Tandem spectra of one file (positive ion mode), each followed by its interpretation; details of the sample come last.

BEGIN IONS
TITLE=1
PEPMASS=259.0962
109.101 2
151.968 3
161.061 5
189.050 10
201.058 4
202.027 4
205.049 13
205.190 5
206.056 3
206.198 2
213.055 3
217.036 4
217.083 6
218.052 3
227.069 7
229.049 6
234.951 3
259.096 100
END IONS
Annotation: Composition C15H15O4+; not identified further. It comes off at 283 s.

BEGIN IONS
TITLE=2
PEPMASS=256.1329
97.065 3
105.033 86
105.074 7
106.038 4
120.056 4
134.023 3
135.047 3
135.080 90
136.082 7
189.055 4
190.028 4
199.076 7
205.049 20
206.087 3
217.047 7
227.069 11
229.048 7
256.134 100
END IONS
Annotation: Composition C16H18NO2+; not identified further. This scan alone may not settle the call. It comes off at 280 s.
Peak formulas, by exact mass: 105.033 = C7H5O+; 135.080 = C9H11O+; 256.134 = C16H18NO2+ (precursor)

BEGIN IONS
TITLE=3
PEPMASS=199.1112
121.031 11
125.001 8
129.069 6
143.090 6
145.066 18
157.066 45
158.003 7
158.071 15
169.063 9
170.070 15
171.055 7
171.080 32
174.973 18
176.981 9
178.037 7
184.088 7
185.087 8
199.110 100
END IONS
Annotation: Best ion formula, uncertain: C14H15O+. It comes off at 280 s.

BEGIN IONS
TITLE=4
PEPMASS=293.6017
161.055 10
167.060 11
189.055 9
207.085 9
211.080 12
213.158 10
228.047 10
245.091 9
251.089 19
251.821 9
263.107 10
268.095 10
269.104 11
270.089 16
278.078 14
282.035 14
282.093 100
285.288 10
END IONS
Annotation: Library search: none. No confident formula. It comes off at 292 s.

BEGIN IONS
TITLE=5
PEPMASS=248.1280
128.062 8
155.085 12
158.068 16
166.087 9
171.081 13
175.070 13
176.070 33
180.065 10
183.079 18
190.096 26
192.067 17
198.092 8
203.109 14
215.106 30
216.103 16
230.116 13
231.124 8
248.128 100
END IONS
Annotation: Composition C14H18NO3+; not identified further. This scan alone may not settle the call. It comes off at 281 s.

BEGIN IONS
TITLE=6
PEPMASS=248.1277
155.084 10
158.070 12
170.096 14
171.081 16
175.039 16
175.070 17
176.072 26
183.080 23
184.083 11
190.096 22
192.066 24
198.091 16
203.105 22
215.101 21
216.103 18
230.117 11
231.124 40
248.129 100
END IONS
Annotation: C14H18NO3+; most likely C14H17NO3 as [M+H]+. No structure assigned. It comes off at 288 s.

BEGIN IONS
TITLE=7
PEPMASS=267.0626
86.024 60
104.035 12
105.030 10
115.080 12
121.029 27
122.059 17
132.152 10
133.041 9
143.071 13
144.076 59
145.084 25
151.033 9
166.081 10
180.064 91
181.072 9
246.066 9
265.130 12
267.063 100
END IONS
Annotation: Composition C14H12NaO4+; not identified further. Another ion of the same compound would help confirm this. Much of the strong signal is not assigned to this ion. It comes off at 280 s.

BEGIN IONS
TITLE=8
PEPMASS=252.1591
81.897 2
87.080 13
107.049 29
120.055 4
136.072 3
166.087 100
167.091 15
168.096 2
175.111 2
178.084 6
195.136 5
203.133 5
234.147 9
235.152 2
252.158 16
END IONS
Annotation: C14H22NO3+; most likely C14H21NO3 as [M+H]+. No structure assigned. This scan alone may not settle the call. It comes off at 291 s.
Peak formulas, by exact mass: 87.080 = C5H11O+; 107.049 = C7H7O+; 166.087 = C9H12NO2+ (C5H10O lost); 252.158 = C14H22NO3+ (precursor)

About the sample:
Source: Citrus sinensis
Acquired on: maXis 4G
Preparation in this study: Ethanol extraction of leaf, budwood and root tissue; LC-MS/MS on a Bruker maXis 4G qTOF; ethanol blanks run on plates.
This injection: disease rating: 1.5; material: Roots; genotype: rootstock Sour Orange; extract: ethanol; setting: orchard grove; health: Survivor; strain: Parson Brown scion
Project: UCR citrus survivor study orchard samples 2016 2017
